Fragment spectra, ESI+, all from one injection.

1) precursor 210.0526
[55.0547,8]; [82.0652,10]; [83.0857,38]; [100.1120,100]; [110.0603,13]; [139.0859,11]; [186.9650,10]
Composition C11H9NNaO2+; not identified further. May be an in-source fragment. Much of the strong signal is not assigned to this ion. Observed at 78 s.

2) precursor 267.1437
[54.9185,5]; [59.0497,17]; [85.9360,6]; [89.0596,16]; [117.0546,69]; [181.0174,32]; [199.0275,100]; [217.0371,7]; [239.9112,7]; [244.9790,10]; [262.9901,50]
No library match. No confident formula. Small ions: 117.0546 C5H9O3+, 89.0596 C4H9O2+, 59.0497 C3H7O+. Observed at 132 s.

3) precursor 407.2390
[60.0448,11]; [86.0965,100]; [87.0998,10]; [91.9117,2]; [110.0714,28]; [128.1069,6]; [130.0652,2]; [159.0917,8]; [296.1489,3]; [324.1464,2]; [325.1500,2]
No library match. No confident formula. Small ions: 159.0917 C10H11N2+, 128.1069 C7H14NO+, 110.0714 C5H8N3+, 86.0965 C5H12N+, 60.0448 C2H6NO+. Observed at 188 s.

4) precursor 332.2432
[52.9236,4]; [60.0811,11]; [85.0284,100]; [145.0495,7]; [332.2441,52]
Likely the lipid CAR 10:0;O (C17H33NO5, [M+H]+). Estimated probability 0.82. Observed at 234 s.
Peak formulas, by exact mass: 60.0811 = C3H10N+; 85.0284 = C4H5O2+; 145.0495 = C6H9O4+; 332.2441 = precursor

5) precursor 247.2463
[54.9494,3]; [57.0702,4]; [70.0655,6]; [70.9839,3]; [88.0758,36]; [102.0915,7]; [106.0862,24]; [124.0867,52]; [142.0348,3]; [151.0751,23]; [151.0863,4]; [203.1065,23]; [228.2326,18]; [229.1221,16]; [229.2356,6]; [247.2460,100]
Composition C14H32NO2+; not identified further. The selected precursor is its M+1 isotope peak. Observed at 257 s.

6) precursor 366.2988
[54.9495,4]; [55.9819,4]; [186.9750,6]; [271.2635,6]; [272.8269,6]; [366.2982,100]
Tentative composition C22H40NO3+. A better scan would help confirm this. Observed at 359 s.

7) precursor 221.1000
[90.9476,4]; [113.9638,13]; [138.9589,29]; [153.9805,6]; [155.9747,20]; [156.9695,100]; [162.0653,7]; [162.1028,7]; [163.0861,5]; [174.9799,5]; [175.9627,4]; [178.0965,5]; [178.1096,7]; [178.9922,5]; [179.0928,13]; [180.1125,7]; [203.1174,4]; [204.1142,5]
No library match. No confident formula. Small ions: 162.1028 C9H12N3+. Observed at 706 s.

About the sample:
Organism: Homo sapiens
Acquired on: Q Exactive
Run details: clinical group: sleep deprivation; method: C18 positive mode Q Exactive; material: blood plasma; extract: methanol-water (4:1); sampling clock time: 17:20; time: Visit1
Dataset: ONR Primary - Human-Plasma
MassIVE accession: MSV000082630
